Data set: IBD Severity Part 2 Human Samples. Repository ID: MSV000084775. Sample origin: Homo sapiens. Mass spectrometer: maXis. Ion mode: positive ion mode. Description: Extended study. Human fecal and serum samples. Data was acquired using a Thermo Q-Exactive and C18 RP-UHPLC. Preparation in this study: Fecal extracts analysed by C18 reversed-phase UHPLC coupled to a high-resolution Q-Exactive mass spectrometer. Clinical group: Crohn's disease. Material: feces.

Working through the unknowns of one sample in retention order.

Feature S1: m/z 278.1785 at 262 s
69.070:295[C5H9+] 70.066:104[C4H8N+] 74.931:44 84.080:45[C5H10N+] 84.961:101 86.097:885[C5H12N+] 87.098:69 91.054:91[C7H7+] 103.054:198[C8H7+] 105.034:33 107.048:37 112.076:764[C6H10NO+] 119.085:101[C9H11+] 123.044:999[C7H7O2+] 124.047:76 127.099:30 131.049:596[C9H7O+] 132.056:120 133.065:172[C9H9O+] 140.107:37 147.082:75 149.059:590[C9H9O2+] 150.063:73 168.138:399[C10H18NO+] 169.145:82 193.085:54[C11H13O3+] 212.948:39 260.169:107
Annotation: Likely formula C16H23NO3 ([M+H]+, ion C16H24NO3+).

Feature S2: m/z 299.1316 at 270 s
84.959:110 93.070:50[C7H9+] 103.053:39 105.045:54 105.070:272[C8H9+] 107.049:999[C7H7O+] 108.054:61 115.053:59[C9H7+] 117.069:66[C9H9+] 131.086:38 133.065:374[C9H9O+] 144.059:50 145.067:227 153.019:132[C7H5O4+] 158.928:39 165.020:58 204.933:45 215.085:61[C17H11+] 227.092:46 231.082:41[C17H11O+] 247.073:45[C17H11O2+] 248.082:44 263.109:63
Annotation: Likely formula C18H18O4 ([M+H]+, ion C18H19O4+).

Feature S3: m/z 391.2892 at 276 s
95.086:227[C7H11+] 105.070:327[C8H9+] 107.086:354[C8H11+] 109.102:236[C8H13+] 119.086:205[C9H11+] 121.100:157[C9H13+] 131.087:166[C10H11+] 133.101:355[C10H13+] 135.116:134[C10H15+] 145.101:396[C11H13+] 147.117:452[C11H15+] 149.099:141 157.102:164[C12H13+] 159.118:288 161.132:373[C12H17+] 171.118:149 173.132:191[C13H17+] 175.148:133[C13H19+] 185.134:156[C14H17+] 189.126:165[C13H17O+] 199.149:213[C15H19+] 207.139:174 213.164:425[C16H21+] 241.195:206[C18H25+] 261.185:230[C17H25O2+] 337.252:271[C24H33O+] 355.263:999[C24H35O2+] 356.266:247
Annotation: Best ion formula, uncertain: C24H39O4+. Class: Steroids and steroid derivatives. A better scan would help confirm this.
Candidates, with the chance of each: CC(CCC(=O)O)C1CCC2C3CC(=O)C4CC(O)CCC4(C)C3CCC12C as [M+H]+, p=0.13; 3beta,7beta-Dihydroxychol-5-en-24-oic Acid, CC(CCC(=O)O)C1CCC2C3C(O)C=C4CC(O)CCC4(C)C3CCC12C as [M+H]+, p=0.05; Muricholic acid, CC(CCC(=O)O)C1CCC2C3C(O)C(O)C4CC(O)CCC4(C)C3CCC12C as [M+H-H2O]+, p=0.03; 12alpha-hydroxy-3-oxo-5beta-cholan-24-oate, CC(CCC(=O)O)C1CCC2C3CCC4CC(=O)CCC4(C)C3CC(O)C12C as [M+H]+, p=0.03; other, p=0.76

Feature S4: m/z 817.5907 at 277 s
160.117:23 195.136:31 213.165:29 215.140:21 227.141:25 325.253:60[C23H33O+] 337.252:45[C24H33O+] 338.263:23 353.250:87[C17H37O7+] 353.307:27 354.253:29 355.266:999 356.266:283 357.275:31 371.260:215[C24H35O3+] 372.264:30 373.275:669[C24H37O3+] 374.277:158 389.268:344[C24H37O4+] 390.270:41 391.283:63[C24H39O4+] 407.280:371[C24H39O5+] 408.287:60 445.739:24 697.253:26
Annotation: The ion is C48H81O10+. Class: Steroids and steroid derivatives.
Candidates for C24H40O5 [2M+H]+, with the chance of each: Muricholic acid, CC(CCC(=O)O)C1CCC2C3C(O)C(O)C4CC(O)CCC4(C)C3CCC12C, p=0.30; CC(CCC(=O)O)C1CCC2C3C(O)CC4CC(O)CCC4(C)C3C(O)CC12C, p=0.07; other, p=0.63

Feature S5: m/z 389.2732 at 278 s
93.071:280[C7H9+] 95.086:374[C7H11+] 105.072:260 107.084:400[C8H11+] 119.086:383[C9H11+] 133.101:388[C10H13+] 135.118:261 145.102:488 147.117:421[C11H15+] 149.096:326[C10H13O+] 157.102:309[C12H13+] 159.117:439[C12H15+] 161.134:215 173.133:297[C13H17+] 175.111:333[C12H15O+] 183.116:309[C14H15+] 185.131:357[C14H17+] 199.148:443[C15H19+] 211.148:299[C16H19+] 213.164:326[C16H21+] 225.164:292[C17H21+] 227.142:413[C16H19O+] 229.160:234[C16H21O+] 245.154:281[C16H21O2+] 335.236:794[C24H31O+] 353.249:999[C24H33O2+] 355.263:589 371.258:430[C24H35O3+]
Annotation: The ion is C24H37O4+. A better scan would help confirm this.

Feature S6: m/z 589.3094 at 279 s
299.142:136[C22H19O+] 302.158:25 333.181:25 343.162:66 344.179:26 346.192:85 347.191:59 348.210:170[C15H30N3O6+] 349.210:77 374.190:19 392.200:79 393.210:30 405.204:70 406.213:164 407.217:43 421.236:177 422.242:42 447.214:67[C28H31O5+] 448.216:20 450.205:30 464.218:999 465.224:911[C28H33O6+] 466.233:769 467.237:156 468.244:31 571.296:21 572.287:31 589.302:275[C33H41N4O6+ (precursor)]
Annotation: Likely formula C33H40N4O6 ([M+H]+, ion C33H41N4O6+). Class: Tetrapyrroles and derivatives. A better scan would help confirm this.
Candidates for C33H40N4O6 [M+H]+, with the chance of each: CCC1=C(C)C(C=c2[nH]c(=Cc3[nH]c(CC4NC(=O)C(C)=C4CC)c(C)c3CCC(=O)O)c(CCC(=O)O)c2C)=NC1=O, p=0.38; other, p=0.62

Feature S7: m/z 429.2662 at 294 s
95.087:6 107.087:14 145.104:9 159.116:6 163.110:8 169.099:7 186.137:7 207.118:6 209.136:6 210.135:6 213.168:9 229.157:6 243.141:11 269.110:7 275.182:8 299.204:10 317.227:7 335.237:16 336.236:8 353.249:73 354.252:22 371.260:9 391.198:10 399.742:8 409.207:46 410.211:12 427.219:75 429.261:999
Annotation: The ion is C24H38NaO5+. A better scan would help confirm this.

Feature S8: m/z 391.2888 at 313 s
81.070:120[C6H9+] 93.070:143[C7H9+] 95.086:161[C7H11+] 105.070:320[C8H9+] 107.086:142[C8H11+] 109.101:120[C8H13+] 119.085:308[C9H11+] 121.101:124[C9H13+] 131.087:147 133.101:367[C10H13+] 145.101:306[C11H13+] 147.118:320[C11H15+] 159.117:267[C12H15+] 161.133:220[C12H17+] 171.117:165[C13H15+] 173.132:102[C13H17+] 185.134:182[C14H17+] 193.124:111 199.148:222[C15H19+] 207.137:129[C13H19O2+] 213.164:466[C16H21+] 227.181:111 245.156:121 247.169:130[C16H23O2+] 259.168:96[C17H23O2+] 337.253:127[C24H33O+] 355.264:999[C24H35O2+] 356.267:259
Annotation: Best ion formula, uncertain: C24H39O4+. Class: Steroids and steroid derivatives. A better scan would help confirm this.
Candidates, with the chance of each: CC(CCC(=O)O)C1CCC2C3CC(=O)C4CC(O)CCC4(C)C3CCC12C as [M+H]+, p=0.13; 3beta,7beta-Dihydroxychol-5-en-24-oic Acid, CC(CCC(=O)O)C1CCC2C3C(O)C=C4CC(O)CCC4(C)C3CCC12C as [M+H]+, p=0.05; Muricholic acid, CC(CCC(=O)O)C1CCC2C3C(O)C(O)C4CC(O)CCC4(C)C3CCC12C as [M+H-H2O]+, p=0.03; 12alpha-hydroxy-3-oxo-5beta-cholan-24-oate, CC(CCC(=O)O)C1CCC2C3CCC4CC(=O)CCC4(C)C3CC(O)C12C as [M+H]+, p=0.03; other, p=0.76

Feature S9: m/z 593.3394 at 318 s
89.060:21 102.068:11 124.076:68[C7H10NO+] 125.080:21 133.087:28 146.094:14 177.114:17 180.102:999[C10H14NO2+] 181.105:148 303.171:708 304.175:127 305.176:24 343.167:150 344.171:96 345.176:25 468.249:111 469.252:31
Annotation: [M+H]+ of C33H44N4O6; best candidate, uncertain: Urobilinogen, CCC1=C(C)C(Cc2[nH]c(Cc3[nH]c(CC4NC(=O)C(C)=C4CC)c(C)c3CCC(=O)O)c(CCC(=O)O)c2C)NC1=O. Class: Tetrapyrroles and derivatives. A better scan would help confirm this.
Candidates for C33H44N4O6 [M+H]+, with the chance of each: Urobilinogen, CCC1=C(C)C(Cc2[nH]c(Cc3[nH]c(CC4NC(=O)C(C)=C4CC)c(C)c3CCC(=O)O)c(CCC(=O)O)c2C)NC1=O, p=0.59; CCC1=C(C)C(Cc2[nH]c(Cc3[nH]c(CC4NC(=O)C(CC)=C4C)c(C)c3CCC(=O)O)c(CCC(=O)O)c2C)NC1=O, p=0.05; other, p=0.36

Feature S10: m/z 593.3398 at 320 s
124.077:48 126.091:14 133.085:11 166.089:19 180.102:999[C10H14NO2+] 181.105:124 303.171:459 304.172:67 305.185:22 343.166:67 344.171:49 345.182:40 468.247:52 469.253:16 470.264:71 471.271:10
Annotation: [M+H]+ of C33H44N4O6; best candidate, uncertain: Urobilinogen, CCC1=C(C)C(Cc2[nH]c(Cc3[nH]c(CC4NC(=O)C(C)=C4CC)c(C)c3CCC(=O)O)c(CCC(=O)O)c2C)NC1=O. Class: Tetrapyrroles and derivatives.
Candidates for C33H44N4O6 [M+H]+, with the chance of each: Urobilinogen, CCC1=C(C)C(Cc2[nH]c(Cc3[nH]c(CC4NC(=O)C(C)=C4CC)c(C)c3CCC(=O)O)c(CCC(=O)O)c2C)NC1=O, p=0.65; CCC1=C(C)C(Cc2[nH]c(Cc3[nH]c(CC4NC(=O)C(CC)=C4C)c(C)c3CCC(=O)O)c(CCC(=O)O)c2C)NC1=O, p=0.06; other, p=0.29

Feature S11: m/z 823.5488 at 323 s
83.052:30 321.254:26 357.275:212[C24H37O2+] 413.234:67[C25H33O5+] 431.245:319[C25H35O6+] 432.245:114 433.252:31 435.206:30 449.260:455 450.266:119 467.269:999[C24H44KO6+] 468.232:49 468.272:315 469.273:44 485.280:51[C24H46KO7+] 486.280:31 529.977:29 748.163:32 787.508:39 788.526:27 805.523:170 805.578:51 806.529:88 821.518:57 823.538:934[C48H80KO8+ (precursor)]
Annotation: Best ion formula, uncertain: C48H80KO8+. This ion alone may not settle the call.

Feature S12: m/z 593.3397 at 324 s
124.077:50[C7H10NO+] 180.102:999[C10H14NO2+] 181.106:85 303.171:529 304.174:118 305.183:15 343.167:73 344.172:83[C22H22N3O+] 345.178:15 468.252:83 469.252:15 470.260:18
Annotation: [M+H]+ of C33H44N4O6; best candidate, uncertain: Urobilinogen, CCC1=C(C)C(Cc2[nH]c(Cc3[nH]c(CC4NC(=O)C(C)=C4CC)c(C)c3CCC(=O)O)c(CCC(=O)O)c2C)NC1=O. Class: Tetrapyrroles and derivatives. A better scan would help confirm this.
Candidates for C33H44N4O6 [M+H]+, with the chance of each: Urobilinogen, CCC1=C(C)C(Cc2[nH]c(Cc3[nH]c(CC4NC(=O)C(C)=C4CC)c(C)c3CCC(=O)O)c(CCC(=O)O)c2C)NC1=O, p=0.55; CCC1=C(C)C(Cc2[nH]c(Cc3[nH]c(CC4NC(=O)C(CC)=C4C)c(C)c3CCC(=O)O)c(CCC(=O)O)c2C)NC1=O, p=0.05; other, p=0.40

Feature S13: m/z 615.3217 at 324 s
80.057:25 146.059:67[C9H8NO+] 148.072:59 180.102:55[C10H14NO2+] 188.068:32 190.084:38 202.084:650 203.081:28 281.161:26 303.168:32 313.153:999 314.155:236 315.166:230 316.176:22 325.152:685 326.159:194 327.168:46 365.137:26 366.143:36 367.160:37 411.147:23 414.312:23 477.732:21 490.238:115 491.238:40 530.720:24 572.214:31 615.317:264[C33H44N4NaO6+ (precursor)]
Annotation: [M+Na]+ of C33H44N4O6; best candidate, uncertain: Urobilinogen, CCC1=C(C)C(Cc2[nH]c(Cc3[nH]c(CC4NC(=O)C(C)=C4CC)c(C)c3CCC(=O)O)c(CCC(=O)O)c2C)NC1=O. Class: Tetrapyrroles and derivatives. A better scan would help confirm this.
Candidates for C33H44N4O6 [M+Na]+, with the chance of each: Urobilinogen, CCC1=C(C)C(Cc2[nH]c(Cc3[nH]c(CC4NC(=O)C(C)=C4CC)c(C)c3CCC(=O)O)c(CCC(=O)O)c2C)NC1=O, p=0.62; CCC1=C(C)C(Cc2[nH]c(Cc3[nH]c(CC4NC(=O)C(CC)=C4C)c(C)c3CCC(=O)O)c(CCC(=O)O)c2C)NC1=O, p=0.06; other, p=0.32

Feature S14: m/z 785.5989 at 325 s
149.132:58[C11H17+] 161.132:80[C12H17+] 163.146:55[C12H19+] 175.148:77[C13H19+] 243.210:83[C18H27+] 301.218:52[C20H29O2+] 339.271:65 340.267:54 355.266:111 356.253:52 357.280:999[C24H37O2+] 358.281:277 359.275:67 373.271:71[C24H37O3+] 375.720:51 427.294:65[C31H39O+] 473.313:81[C25H45O8+] 488.258:78 506.279:56 724.858:55
Annotation: Best ion formula, uncertain: C48H81O8+.

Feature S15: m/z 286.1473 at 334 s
103.056:58 115.055:999[C9H7+] 116.057:193 130.885:54 131.046:67 134.920:60 135.044:629[C8H7O2+] 136.048:46 143.049:606[C10H7O+] 144.059:48 151.102:56 158.929:54 159.044:75[C10H7O2+] 171.046:311 172.054:70 173.059:156[C11H9O2+] 195.881:40 201.055:984[C12H9O3+] 202.058:159 216.925:48 270.958:44
Annotation: The ion is C17H20NO3+. Class: Benzodioxoles. A better scan would help confirm this.

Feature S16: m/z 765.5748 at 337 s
135.117:16 147.116:15 163.150:15 175.147:26 195.136:37 201.162:15 215.178:11 221.155:13 243.211:16 247.171:31 257.227:11 261.183:23 319.247:12 322.259:15 337.252:97[C24H33O+] 338.257:31 339.269:85[C24H35O+] 340.268:36 355.264:417[C24H35O2+] 356.267:109 357.279:999[C24H37O2+] 358.283:225 359.286:25 373.275:612[C24H37O3+] 374.278:126 375.287:60[C24H39O3+] 391.284:185[C24H39O4+] 392.287:46
Annotation: Best ion formula, uncertain: C48H77O7+.

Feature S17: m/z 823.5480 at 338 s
102.071:19 357.280:27 415.282:36 417.333:22 429.230:50 430.237:22 431.251:81 435.243:20 437.264:106 447.242:277[C31H36K+] 448.244:86 449.261:29 465.251:129[C25H37O8+] 466.254:53 467.271:94[C24H44KO6+] 468.272:30 608.373:19 616.366:18 617.382:23 618.385:24 626.389:44 627.392:27 791.510:22 805.527:105[C48H78KO7+] 806.538:76 807.539:28 821.525:723 823.537:999[C48H80KO8+ (precursor)]
Annotation: Best ion formula, uncertain: C48H80KO8+. This ion alone may not settle the call.

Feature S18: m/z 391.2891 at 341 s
81.070:106[C6H9+] 93.070:134[C7H9+] 95.086:168[C7H11+] 105.070:185[C8H9+] 107.086:235[C8H11+] 109.102:162[C8H13+] 119.086:174[C9H11+] 121.102:167[C9H13+] 131.086:144[C10H11+] 133.101:214[C10H13+] 145.102:999[C11H13+] 146.105:114 147.117:262[C11H15+] 149.133:287[C11H17+] 157.102:118[C12H13+] 159.117:257[C12H15+] 161.133:161[C12H17+] 173.133:127[C13H17+] 185.133:147[C14H17+] 199.148:358[C15H19+] 201.164:257[C15H21+] 213.165:252[C16H21+] 215.180:252[C16H23+] 227.180:157[C17H23+] 309.258:762[C23H33+] 310.262:179 337.253:178[C24H33O+] 355.264:316[C24H35O2+]
Annotation: Likely formula C24H38O4 ([M+H]+, ion C24H39O4+). A better scan would help confirm this.
Candidates for C24H38O4 [M+H]+, with the chance of each: Apocholic acid, CC(CCC(=O)O)C1CCC2=C3CCC4CC(O)CCC4(C)C3CC(O)C21C, p=0.30; CC(CCC(=O)O)C1CCC2C3CCC4CCCCC4(C)C3C(=O)C(O)C12C, p=0.06; 3beta-Hydroxy-11-oxo-5beta-cholan-24-oic Acid, CC(CCC(=O)O)C1CCC2C3CCC4CC(O)CCC4(C)C3C(=O)CC12C, p=0.05; 3a,7k-chenodeoxy-cholic-acid, CC(CCC(=O)O)C1CCC2C3C(=O)CC4CC(O)CCC4(C)C3CCC12C, p=0.03; other, p=0.56

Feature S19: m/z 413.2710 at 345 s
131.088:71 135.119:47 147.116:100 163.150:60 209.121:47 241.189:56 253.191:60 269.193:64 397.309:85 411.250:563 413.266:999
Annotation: The ion is C24H38NaO4+. This ion alone may not settle the call.
